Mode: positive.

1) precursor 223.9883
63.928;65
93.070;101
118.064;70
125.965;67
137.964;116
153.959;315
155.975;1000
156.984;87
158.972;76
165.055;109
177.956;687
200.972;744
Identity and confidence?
Likely inorganic or metal-containing ion. Observed at 509 s.

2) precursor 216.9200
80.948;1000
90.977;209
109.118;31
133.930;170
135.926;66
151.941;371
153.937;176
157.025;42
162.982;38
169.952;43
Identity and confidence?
Likely inorganic or metal-containing ion. Observed at 509 s.

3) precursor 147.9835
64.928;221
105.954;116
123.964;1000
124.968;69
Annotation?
Likely inorganic or metal-containing ion. Observed at 512 s.

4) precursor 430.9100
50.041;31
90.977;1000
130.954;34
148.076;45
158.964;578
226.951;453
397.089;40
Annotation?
Likely inorganic or metal-containing ion. Observed at 517 s.

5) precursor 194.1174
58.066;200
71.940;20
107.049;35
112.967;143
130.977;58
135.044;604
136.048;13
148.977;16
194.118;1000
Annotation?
Tentatively (4-carboxyphenyl)methyl-trimethylazanium, C[N+](C)(C)Cc1ccc(C(=O)O)cc1 or a related isomer (C11H16NO2, [M]+). Observed at 517 s.
Annotated peaks: 194.118 C11H16NO2+ (precursor); 135.044 C8H7O2+ (loss of C3H9N); 107.049 C7H7O+ (loss of C4H9NO); 58.066 C3H8N+
Structure candidates for C11H16NO2 [M]+, most likely first: (4-carboxyphenyl)methyl-trimethylazanium, C[N+](C)(C)Cc1ccc(C(=O)O)cc1 (0.34); (3-carboxyphenyl)methyl-trimethylazanium, C[N+](C)(C)Cc1cccc(C(=O)O)c1 (0.06); other (0.60)

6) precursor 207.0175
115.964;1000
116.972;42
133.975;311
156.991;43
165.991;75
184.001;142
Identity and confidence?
Likely inorganic or metal-containing ion. Observed at 518 s.

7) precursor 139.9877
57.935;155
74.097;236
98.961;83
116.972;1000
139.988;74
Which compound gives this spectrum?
Likely inorganic or metal-containing ion. This scan alone may not settle the call. Observed at 520 s.

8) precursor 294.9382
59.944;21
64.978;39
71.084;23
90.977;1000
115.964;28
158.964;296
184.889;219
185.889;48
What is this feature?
Likely inorganic or metal-containing ion. Observed at 521 s.

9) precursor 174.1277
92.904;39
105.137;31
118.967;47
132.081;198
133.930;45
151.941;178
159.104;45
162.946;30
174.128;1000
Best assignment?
Ion C12H16N+, likely [M+H]+ of C12H15N; structure open. Observed at 522 s.

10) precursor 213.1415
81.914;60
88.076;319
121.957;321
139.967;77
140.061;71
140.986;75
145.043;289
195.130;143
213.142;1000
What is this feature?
Likely inorganic or metal-containing ion. This scan alone may not settle the call. Observed at 523 s.

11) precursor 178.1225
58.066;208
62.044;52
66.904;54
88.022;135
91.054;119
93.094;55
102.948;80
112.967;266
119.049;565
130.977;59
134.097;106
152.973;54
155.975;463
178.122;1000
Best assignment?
Ion formula C11H16NO+; adduct and structure open. Observed at 526 s.

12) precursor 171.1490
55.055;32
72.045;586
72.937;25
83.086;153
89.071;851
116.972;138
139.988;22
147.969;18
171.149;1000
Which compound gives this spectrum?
[M+H]+ of C9H18N2O; best candidate, uncertain: 3-Cyclohexyl-1,1-dimethylurea, CN(C)C(=O)NC1CCCCC1. Observed at 527 s.
Annotated peaks: 171.149 C9H19N2O+ (precursor); 89.071 C3H9N2O+ (loss of C6H10); 83.086 C6H11+ (loss of C3H8N2O); 72.045 C3H6NO+ (loss of C6H13N)
Structure candidates for C9H18N2O [M+H]+, most likely first: 3-Cyclohexyl-1,1-dimethylurea, CN(C)C(=O)NC1CCCCC1 (0.58); other (0.42)

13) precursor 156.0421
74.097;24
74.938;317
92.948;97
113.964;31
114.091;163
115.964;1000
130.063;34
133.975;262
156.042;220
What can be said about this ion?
Likely inorganic or metal-containing ion. Observed at 529 s.

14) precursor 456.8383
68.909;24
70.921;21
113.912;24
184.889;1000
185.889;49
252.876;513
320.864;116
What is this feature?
Likely inorganic or metal-containing ion. Observed at 530 s.

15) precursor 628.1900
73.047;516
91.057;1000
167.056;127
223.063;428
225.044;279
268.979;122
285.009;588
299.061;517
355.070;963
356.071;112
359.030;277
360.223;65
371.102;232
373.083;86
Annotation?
Likely siloxane background ion. Observed at 530 s.

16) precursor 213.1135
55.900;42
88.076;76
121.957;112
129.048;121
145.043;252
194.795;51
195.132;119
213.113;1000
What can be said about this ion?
Best ion formula, uncertain: C12H13N4+. Another ion of the same compound would help confirm this. Observed at 532 s.

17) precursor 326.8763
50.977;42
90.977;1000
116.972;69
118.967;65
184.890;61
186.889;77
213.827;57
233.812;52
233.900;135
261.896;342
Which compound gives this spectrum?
Likely inorganic or metal-containing ion. Observed at 532 s.

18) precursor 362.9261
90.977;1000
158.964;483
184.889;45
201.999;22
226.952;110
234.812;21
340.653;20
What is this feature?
Likely inorganic or metal-containing ion. Observed at 533 s.

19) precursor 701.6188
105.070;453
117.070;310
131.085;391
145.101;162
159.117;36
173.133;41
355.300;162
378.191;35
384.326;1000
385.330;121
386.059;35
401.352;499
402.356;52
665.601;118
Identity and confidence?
Tentatively CCCCCCC(O)CCCCCCCCCCC(=O)NCc1cccc(CNC(=O)CCCCCCCCCCC(O)CCCCCC)c1 or a related isomer (C44H80N2O4, [M+H]+). Observed at 534 s.
Annotated peaks: 665.601 C44H77N2O2+ (loss of 2 H2O); 401.352 C26H45N2O+; 384.326 C26H42NO+; 355.300 C25H39O+; 173.133 C13H17+; 145.101 C11H13+; 131.085 C10H11+; 117.070 C9H9+; 105.070 C8H9+
Structure candidates for C44H80N2O4 [M+H]+, most likely first: CCCCCCC(O)CCCCCCCCCCC(=O)NCc1cccc(CNC(=O)CCCCCCCCCCC(O)CCCCCC)c1 (0.53); other (0.47)

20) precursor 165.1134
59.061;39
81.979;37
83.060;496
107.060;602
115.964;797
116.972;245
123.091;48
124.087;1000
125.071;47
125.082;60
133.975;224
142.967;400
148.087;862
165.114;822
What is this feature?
Best ion formula, uncertain: C8H13N4+. Observed at 535 s.
Annotated peaks: 165.114 C8H13N4+ (precursor); 148.087 C8H10N3+ (loss of NH3); 125.082 C5H9N4+ (loss of C3H4); 124.087 C6H10N3+ (loss of C2H3N); 123.091 C7H11N2+ (loss of CH2N2); 107.060 C6H7N2+ (loss of C2H6N2); 83.060 C4H7N2+ (loss of C4H6N2)

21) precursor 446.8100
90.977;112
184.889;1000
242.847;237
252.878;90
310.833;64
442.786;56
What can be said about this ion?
Likely inorganic or metal-containing ion. Observed at 536 s.

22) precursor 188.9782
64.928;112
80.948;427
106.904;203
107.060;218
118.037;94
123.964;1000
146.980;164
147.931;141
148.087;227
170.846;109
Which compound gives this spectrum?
Likely inorganic or metal-containing ion. Observed at 536 s.

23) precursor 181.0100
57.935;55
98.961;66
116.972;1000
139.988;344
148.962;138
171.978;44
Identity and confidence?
Likely inorganic or metal-containing ion. Observed at 538 s.

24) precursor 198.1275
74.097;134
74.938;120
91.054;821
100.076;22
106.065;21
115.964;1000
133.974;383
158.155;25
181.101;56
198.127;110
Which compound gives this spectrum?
Ion formula C14H16N+; adduct and structure open. Some main peaks are unassigned, so the spectrum may be mixed. Observed at 539 s.

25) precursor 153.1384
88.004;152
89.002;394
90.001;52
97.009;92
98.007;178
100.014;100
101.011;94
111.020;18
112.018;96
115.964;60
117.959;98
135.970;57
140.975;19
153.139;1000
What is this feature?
Ion formula C9H17N2+; adduct and structure open. Another ion of the same compound would help confirm this. Observed at 540 s.

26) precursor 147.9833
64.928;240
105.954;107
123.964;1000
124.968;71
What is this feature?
Likely inorganic or metal-containing ion. Observed at 545 s.

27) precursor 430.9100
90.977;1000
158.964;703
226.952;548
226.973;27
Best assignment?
Likely inorganic or metal-containing ion. Observed at 547 s.

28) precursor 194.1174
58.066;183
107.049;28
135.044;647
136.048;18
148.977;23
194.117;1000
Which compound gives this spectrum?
Tentatively (4-carboxyphenyl)methyl-trimethylazanium, C[N+](C)(C)Cc1ccc(C(=O)O)cc1 or a related isomer (C11H16NO2, [M]+). Observed at 548 s.
Annotated peaks: 194.117 C11H16NO2+ (precursor); 135.044 C8H7O2+ (loss of C3H9N); 107.049 C7H7O+ (loss of C4H9NO); 58.066 C3H8N+
Structure candidates for C11H16NO2 [M]+, most likely first: (4-carboxyphenyl)methyl-trimethylazanium, C[N+](C)(C)Cc1ccc(C(=O)O)cc1 (0.35); (3-carboxyphenyl)methyl-trimethylazanium, C[N+](C)(C)Cc1cccc(C(=O)O)c1 (0.06); other (0.59)

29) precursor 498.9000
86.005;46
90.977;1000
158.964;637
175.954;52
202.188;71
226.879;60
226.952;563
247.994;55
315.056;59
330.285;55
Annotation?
Probably not a sample metabolite as such: salt cluster ion, C7H3O10F6Na6+. Observed at 549 s.

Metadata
Mass spectrometer: Q Exactive
Study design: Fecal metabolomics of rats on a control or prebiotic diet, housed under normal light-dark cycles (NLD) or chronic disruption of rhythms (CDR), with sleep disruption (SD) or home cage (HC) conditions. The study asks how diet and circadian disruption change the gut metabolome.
Run type: blank
Dataset: ONR Primary - Rat - fecal
MassIVE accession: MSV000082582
